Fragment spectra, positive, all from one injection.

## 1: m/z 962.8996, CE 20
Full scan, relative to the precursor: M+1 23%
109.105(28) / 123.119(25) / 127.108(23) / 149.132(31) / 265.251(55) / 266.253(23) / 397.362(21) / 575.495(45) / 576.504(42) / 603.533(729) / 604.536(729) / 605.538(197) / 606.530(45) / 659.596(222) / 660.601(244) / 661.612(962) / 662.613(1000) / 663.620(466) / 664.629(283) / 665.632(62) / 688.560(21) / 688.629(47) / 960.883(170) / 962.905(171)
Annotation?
Ion formula C61H118NO6+; adduct and structure open. Likely class: Glycerolipids. What was isolated is the M+2 isotope of that ion. Confidence 0.97. Observed at 643 s.

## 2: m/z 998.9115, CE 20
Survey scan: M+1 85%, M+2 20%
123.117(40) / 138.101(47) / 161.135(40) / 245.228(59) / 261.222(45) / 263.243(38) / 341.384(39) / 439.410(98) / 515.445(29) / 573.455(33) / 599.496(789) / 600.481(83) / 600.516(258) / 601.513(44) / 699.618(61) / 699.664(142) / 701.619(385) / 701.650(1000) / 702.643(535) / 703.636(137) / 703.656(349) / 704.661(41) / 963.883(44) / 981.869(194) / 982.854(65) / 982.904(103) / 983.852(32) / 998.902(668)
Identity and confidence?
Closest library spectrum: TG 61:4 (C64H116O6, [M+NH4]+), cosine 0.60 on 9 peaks; too weak to name it. Observed at 644 s.

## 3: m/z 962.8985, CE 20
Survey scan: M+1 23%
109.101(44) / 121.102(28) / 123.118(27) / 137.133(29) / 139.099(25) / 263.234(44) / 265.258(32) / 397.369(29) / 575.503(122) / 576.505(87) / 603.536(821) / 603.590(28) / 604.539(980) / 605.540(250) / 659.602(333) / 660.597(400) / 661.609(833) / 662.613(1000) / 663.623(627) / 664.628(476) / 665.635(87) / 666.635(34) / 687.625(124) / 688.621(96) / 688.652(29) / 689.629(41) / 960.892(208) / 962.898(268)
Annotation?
Ion formula C61H118NO6+; adduct and structure open. What was isolated is the M+2 isotope of that ion. Confidence 0.97. Observed at 644 s.

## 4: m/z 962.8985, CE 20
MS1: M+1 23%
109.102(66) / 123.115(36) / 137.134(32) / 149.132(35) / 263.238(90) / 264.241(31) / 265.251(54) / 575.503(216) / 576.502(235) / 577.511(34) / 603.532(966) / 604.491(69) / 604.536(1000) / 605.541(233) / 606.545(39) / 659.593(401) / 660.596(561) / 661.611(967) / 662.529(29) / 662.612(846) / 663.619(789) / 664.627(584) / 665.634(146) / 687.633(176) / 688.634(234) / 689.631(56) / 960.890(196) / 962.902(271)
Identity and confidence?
Ion formula C61H118NO6+; adduct and structure open. What was isolated is the M+2 isotope of that ion. Confidence 0.95. Observed at 645 s.

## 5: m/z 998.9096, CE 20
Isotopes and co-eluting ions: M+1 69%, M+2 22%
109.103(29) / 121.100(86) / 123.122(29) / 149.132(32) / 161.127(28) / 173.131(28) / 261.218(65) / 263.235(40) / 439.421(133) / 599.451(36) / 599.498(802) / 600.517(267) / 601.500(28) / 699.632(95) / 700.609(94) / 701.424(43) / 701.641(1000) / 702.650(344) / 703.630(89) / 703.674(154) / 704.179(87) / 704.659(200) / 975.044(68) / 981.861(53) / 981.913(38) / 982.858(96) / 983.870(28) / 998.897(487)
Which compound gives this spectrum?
Ion formula C64H120NO6+; adduct and structure open. This scan alone may not settle the call. Confidence 0.98. Observed at 646 s.
Fragment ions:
  600.517 = C35H70NO6+
  699.632 = C46H83O4+
  701.641 = C46H85O4+
  702.650 = C46H86O4+•
  704.659 = C45H86NO4+

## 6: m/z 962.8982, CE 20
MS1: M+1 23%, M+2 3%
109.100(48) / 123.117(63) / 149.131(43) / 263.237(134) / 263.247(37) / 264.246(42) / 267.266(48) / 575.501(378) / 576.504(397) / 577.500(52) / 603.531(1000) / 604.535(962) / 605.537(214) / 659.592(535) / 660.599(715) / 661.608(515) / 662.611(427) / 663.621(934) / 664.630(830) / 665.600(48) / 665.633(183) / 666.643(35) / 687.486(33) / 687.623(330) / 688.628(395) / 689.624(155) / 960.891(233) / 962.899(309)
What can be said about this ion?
Ion formula C61H118NO6+; adduct and structure open. What was isolated is the M+2 isotope of that ion. Observed at 647 s.

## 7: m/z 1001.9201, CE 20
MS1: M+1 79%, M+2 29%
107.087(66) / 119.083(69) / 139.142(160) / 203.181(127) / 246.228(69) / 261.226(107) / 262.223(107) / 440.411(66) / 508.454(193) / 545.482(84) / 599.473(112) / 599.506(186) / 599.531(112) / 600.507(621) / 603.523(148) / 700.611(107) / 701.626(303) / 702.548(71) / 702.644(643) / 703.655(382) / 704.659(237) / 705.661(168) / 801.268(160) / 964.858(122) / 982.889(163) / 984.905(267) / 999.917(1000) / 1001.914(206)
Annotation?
Ion formula C63H121N2O6+; adduct and structure open. Another ion of the same compound would help confirm this. Confidence 0.97. Observed at 647 s.
Fragment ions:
  440.411 = C27H54NO3+
  508.454 = C35H58NO+
  599.531 = C39H69NO3+•
  603.523 = C38H69NO4+•
  700.611 = C44H80N2O4+•
  702.644 = C45H84NO4+
  704.659 = C45H86NO4+
  1001.914 = precursor

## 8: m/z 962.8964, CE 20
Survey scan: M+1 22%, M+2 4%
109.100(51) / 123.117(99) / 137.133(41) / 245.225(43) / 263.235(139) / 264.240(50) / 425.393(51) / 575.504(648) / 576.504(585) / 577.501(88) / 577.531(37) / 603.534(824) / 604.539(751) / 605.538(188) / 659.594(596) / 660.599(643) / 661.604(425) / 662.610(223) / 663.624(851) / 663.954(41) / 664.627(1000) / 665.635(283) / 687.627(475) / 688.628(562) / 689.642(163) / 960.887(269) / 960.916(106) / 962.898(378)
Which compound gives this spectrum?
Ion formula C61H118NO6+; adduct and structure open. What was isolated is the M+2 isotope of that ion. Confidence 0.93. Observed at 648 s.

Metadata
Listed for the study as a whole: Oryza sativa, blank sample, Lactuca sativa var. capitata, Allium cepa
Mass spectrometer: Waters Xevo G2 Q-Tof
Run details: cultivar: Tsurunoko; tissue: seed; organism: Glycine max
Title: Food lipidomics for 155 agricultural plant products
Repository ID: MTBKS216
